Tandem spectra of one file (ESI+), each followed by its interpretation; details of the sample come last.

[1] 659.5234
- 355.2844[0.13] <C21H39O4+>
- 437.3645[0.06]
- 521.4531[0.06]
- 659.5201[1.00] <C39H72NaO6+ precursor>
Result: C39H72NaO6+; most likely C39H72O6 as [M+Na]+. No structure assigned. Likely class: Glycerolipids. This scan alone may not settle the call. Estimated probability 0.90. Retention time: 10.4 min.

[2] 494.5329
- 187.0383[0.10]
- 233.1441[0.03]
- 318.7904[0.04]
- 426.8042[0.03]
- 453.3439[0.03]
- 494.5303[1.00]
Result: Tentative composition C33H68NO+. This scan alone may not settle the call. Retention time: 10.6 min.

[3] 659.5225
- 109.1032[0.02]
- 111.1174[0.02] <C8H15+>
- 211.2050[0.04] <C14H27O+>
- 355.2884[0.15]
- 356.2875[0.04]
- 377.2674[0.06]
- 383.3208[0.04]
- 409.3312[0.06] <C25H45O4+>
- 410.3391[0.03]
- 431.3120[0.03] <C25H44NaO4+>
- 523.4724[0.03] <C33H63O4+>
- 549.4891[0.08] <C35H65O4+>
- 550.4957[0.04]
- 571.4716[0.06]
- 572.4700[0.03]
- 659.5222[1.00] <C39H72NaO6+ precursor>
Result: The ion is C39H72NaO6+. Likely class: Glycerolipids. Estimated probability 1.00. Retention time: 10.8 min.

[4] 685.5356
- 355.2841[0.07] <C21H39O4+>
- 381.2979[0.11]
- 382.3015[0.05]
- 403.2854[0.08] <C25H39O4+>
- 407.3137[0.05]
- 409.3441[0.04] <C27H46NaO+>
- 549.4900[0.07] <C35H65O4+>
- 575.5168[0.05] <C39H68NaO+>
- 576.5046[0.05]
- 597.4827[0.08] <C37H66NaO4+ loss of C4H8O2>
- 683.4340[0.12]
- 685.5408[1.00] <C41H74NaO6+ precursor>
Result: Tentative composition C41H74NaO6+. This scan alone may not settle the call. Estimated probability 0.76. Retention time: 10.9 min.

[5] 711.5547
- 90.9752[0.07]
- 407.3149[0.20] <C25H43O4+>
- 409.3249[0.11]
- 429.3005[0.11] <C27H41O4+>
- 431.3100[0.07] <C25H44NaO4+>
- 601.5122[0.07] <C37H70NaO4+>
- 645.5408[0.57]
- 646.5490[0.19]
- 647.5456[0.05]
- 711.5523[1.00] <C43H76NaO6+ precursor>
Result: C43H76NaO6+; most likely C43H76O6 as [M+Na]+. No structure assigned. Likely class: Glycerolipids. This scan alone may not settle the call. Estimated probability 0.87. Retention time: 11.1 min.

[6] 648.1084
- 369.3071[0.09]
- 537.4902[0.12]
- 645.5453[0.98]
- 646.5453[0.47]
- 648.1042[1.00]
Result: Likely inorganic or metal-containing ion. Estimated probability 0.65. Retention time: 11.4 min.

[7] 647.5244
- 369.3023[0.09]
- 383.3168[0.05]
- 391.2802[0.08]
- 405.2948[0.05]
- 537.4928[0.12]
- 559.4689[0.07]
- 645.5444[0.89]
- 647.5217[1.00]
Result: The ion is C38H72NaO6+. This scan alone may not settle the call. Retention time: 11.5 min.

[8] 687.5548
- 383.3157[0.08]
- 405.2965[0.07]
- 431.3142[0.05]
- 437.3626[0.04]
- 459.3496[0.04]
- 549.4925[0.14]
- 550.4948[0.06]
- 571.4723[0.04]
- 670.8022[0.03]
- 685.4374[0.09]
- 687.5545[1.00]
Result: Tentative composition C41H76NaO6+. Retention time: 12.4 min.

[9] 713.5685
- 90.9775[0.06]
- 409.3320[0.13] <C25H45O4+>
- 431.3127[0.07]
- 603.5392[0.09]
- 625.5181[0.10]
- 643.5368[0.05]
- 647.5611[0.42]
- 648.5670[0.11]
- 711.4276[0.09]
- 713.5684[1.00] <C43H78NaO6+ precursor>
Result: Tentative composition C43H78NaO6+. Retention time: 12.7 min.

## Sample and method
Source given for the study: food fermentation metagenome
Instrument: maXis
Preparation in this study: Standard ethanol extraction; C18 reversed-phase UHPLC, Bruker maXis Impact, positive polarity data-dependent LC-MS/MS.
Sample metadata: food description: 14 salami sopressata style; material: Salami_NFS; extract: ethanol; method: maXis Impact, C18 RP-UHPLC, positive mode LC-MS/MS
Dataset: GFOP - Food - Plate4 fermented
